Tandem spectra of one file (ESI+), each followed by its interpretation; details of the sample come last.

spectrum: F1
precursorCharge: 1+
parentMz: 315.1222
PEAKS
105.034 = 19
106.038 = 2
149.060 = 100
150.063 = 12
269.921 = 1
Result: [M+H]+ of C18H18O5; probably Diethylene glycol dibenzoate, O=C(OCCOCCOC(=O)c1ccccc1)c1ccccc1 or a near isomer. Estimated probability 0.89. It comes off at 8.5 min.
Ranked candidates for C18H18O5 [M+H]+: Diethylene glycol dibenzoate, O=C(OCCOCCOC(=O)c1ccccc1)c1ccccc1 0.42; something else 0.58
Peak formulas, by exact mass: 105.034 C7H5O+; 149.060 C9H9O2+

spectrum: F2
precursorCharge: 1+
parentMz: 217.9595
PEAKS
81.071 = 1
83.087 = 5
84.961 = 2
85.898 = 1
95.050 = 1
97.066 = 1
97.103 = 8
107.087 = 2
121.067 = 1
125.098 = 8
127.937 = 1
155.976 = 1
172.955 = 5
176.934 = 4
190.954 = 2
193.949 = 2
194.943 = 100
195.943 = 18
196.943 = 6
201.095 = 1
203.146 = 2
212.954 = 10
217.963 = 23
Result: Likely inorganic or metal-containing ion. Estimated probability 0.80. It comes off at 8.5 min.

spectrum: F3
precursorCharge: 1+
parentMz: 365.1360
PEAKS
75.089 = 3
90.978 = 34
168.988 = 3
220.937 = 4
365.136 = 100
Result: The ion is C20H22NaO5+. This ion alone may not settle the call. It comes off at 8.4 min.

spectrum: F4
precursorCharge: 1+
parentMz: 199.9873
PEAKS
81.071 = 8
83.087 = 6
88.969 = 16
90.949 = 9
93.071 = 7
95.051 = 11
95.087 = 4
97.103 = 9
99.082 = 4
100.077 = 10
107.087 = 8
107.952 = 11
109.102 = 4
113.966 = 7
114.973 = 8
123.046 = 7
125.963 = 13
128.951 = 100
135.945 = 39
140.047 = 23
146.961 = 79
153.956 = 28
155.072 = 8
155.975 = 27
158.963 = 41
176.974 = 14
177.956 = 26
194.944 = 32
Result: Likely inorganic or metal-containing ion. Estimated probability 0.80. It comes off at 8.5 min.

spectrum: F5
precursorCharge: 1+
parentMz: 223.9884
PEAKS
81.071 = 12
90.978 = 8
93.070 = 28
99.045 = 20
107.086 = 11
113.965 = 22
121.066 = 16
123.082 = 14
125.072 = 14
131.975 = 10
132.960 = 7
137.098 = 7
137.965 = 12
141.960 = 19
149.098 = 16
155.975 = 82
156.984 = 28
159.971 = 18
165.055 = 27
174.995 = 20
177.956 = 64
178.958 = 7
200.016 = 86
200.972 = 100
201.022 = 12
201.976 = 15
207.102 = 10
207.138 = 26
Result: Likely inorganic or metal-containing ion. This scan alone may not settle the call. Estimated probability 0.78. It comes off at 8.5 min.

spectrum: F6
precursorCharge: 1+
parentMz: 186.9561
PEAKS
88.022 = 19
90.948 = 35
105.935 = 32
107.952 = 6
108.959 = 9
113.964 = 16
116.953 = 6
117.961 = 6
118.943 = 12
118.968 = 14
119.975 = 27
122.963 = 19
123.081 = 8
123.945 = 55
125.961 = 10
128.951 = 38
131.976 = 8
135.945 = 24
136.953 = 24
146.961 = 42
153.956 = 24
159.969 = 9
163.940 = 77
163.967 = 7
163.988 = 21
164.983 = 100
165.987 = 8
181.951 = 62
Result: Likely inorganic or metal-containing ion. Estimated probability 0.80. It comes off at 8.5 min.

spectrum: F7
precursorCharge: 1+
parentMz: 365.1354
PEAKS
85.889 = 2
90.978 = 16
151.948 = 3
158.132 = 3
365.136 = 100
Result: Tentative composition C20H22NaO5+. This ion alone may not settle the call. It comes off at 8.5 min.

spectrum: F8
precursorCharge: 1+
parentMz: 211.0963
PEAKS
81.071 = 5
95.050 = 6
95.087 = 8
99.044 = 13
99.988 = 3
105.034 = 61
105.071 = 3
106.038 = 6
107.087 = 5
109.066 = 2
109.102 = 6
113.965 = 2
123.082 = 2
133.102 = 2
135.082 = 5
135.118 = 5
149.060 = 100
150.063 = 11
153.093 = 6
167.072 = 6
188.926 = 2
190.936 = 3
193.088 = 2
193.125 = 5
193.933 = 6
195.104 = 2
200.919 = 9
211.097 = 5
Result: [M+H]+ of C11H14O4; best candidate, uncertain: 2-(2-Hydroxyethoxy)ethyl benzoate, O=C(OCCOCCO)c1ccccc1. Estimated probability 0.54. It comes off at 8.5 min.
Ranked candidates for C11H14O4 [M+H]+: 2-(2-Hydroxyethoxy)ethyl benzoate, O=C(OCCOCCO)c1ccccc1 0.54; something else 0.46
Peak formulas, by exact mass: 99.044 C5H7O2+; 105.034 C7H5O+; 149.060 C9H9O2+; 211.097 C11H15O4+ precursor

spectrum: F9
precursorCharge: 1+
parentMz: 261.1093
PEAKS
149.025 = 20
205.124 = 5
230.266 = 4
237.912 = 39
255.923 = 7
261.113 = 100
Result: Likely inorganic or metal-containing ion. This scan alone may not settle the call. Estimated probability 0.78. It comes off at 8.5 min.

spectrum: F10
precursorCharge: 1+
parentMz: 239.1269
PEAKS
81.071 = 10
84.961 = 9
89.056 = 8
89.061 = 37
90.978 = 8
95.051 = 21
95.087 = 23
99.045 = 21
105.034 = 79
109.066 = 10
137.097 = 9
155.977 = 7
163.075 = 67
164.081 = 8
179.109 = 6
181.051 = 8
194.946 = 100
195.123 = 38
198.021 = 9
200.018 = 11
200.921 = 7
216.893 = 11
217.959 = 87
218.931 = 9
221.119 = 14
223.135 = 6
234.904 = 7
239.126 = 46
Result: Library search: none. Formula: undetermined. Fragments with one fitting formula: 137.097 C9H13O+. It comes off at 8.5 min.

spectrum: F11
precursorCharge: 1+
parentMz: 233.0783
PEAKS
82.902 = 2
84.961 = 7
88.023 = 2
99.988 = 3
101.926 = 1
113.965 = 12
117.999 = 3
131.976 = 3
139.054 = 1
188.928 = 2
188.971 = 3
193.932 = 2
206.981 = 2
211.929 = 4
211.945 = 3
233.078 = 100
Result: Likely inorganic or metal-containing ion. This scan alone may not settle the call. Estimated probability 0.78. It comes off at 8.5 min.

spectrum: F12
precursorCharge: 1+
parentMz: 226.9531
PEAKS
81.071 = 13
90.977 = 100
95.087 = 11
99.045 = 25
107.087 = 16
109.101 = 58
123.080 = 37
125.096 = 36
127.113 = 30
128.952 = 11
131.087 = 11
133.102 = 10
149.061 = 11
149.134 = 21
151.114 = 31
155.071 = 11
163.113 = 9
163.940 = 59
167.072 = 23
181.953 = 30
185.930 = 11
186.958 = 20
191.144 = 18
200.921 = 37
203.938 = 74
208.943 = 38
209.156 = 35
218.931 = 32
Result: Likely inorganic or metal-containing ion. This scan alone may not settle the call. Estimated probability 0.78. It comes off at 8.5 min.

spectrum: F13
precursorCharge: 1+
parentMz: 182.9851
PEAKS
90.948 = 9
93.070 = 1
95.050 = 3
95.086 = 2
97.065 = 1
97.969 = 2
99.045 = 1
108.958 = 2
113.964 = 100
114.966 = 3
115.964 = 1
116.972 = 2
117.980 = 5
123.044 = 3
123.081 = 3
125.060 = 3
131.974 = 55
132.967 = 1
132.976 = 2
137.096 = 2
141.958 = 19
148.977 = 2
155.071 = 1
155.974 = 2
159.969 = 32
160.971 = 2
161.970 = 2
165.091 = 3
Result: Likely inorganic or metal-containing ion. Estimated probability 0.80. It comes off at 8.5 min.

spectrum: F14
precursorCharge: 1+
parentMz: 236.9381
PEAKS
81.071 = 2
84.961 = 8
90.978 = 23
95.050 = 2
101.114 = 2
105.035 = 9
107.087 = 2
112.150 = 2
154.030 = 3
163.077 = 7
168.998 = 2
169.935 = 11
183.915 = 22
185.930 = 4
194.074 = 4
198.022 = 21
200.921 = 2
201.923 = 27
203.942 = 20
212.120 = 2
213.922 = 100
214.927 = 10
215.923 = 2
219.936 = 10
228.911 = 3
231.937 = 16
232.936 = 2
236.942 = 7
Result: Likely inorganic or metal-containing ion. Estimated probability 0.80. It comes off at 8.4 min.

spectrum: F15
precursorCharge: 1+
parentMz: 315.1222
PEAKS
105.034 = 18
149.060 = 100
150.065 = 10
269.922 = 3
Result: [M+H]+ of C18H18O5; probably Diethylene glycol dibenzoate, O=C(OCCOCCOC(=O)c1ccccc1)c1ccccc1 or a near isomer. Estimated probability 0.89. It comes off at 8.4 min.
Ranked candidates for C18H18O5 [M+H]+: Diethylene glycol dibenzoate, O=C(OCCOCCOC(=O)c1ccccc1)c1ccccc1 0.42; something else 0.58
Peak formulas, by exact mass: 105.034 C7H5O+; 149.060 C9H9O2+

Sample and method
Listed for the study as a whole: Homo sapiens, environmental samples
Mass spectrometer: Orbitrap (Q-Exactive)
Preparation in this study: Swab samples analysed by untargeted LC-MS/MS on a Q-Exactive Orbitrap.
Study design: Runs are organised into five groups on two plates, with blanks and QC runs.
This injection: material: swab
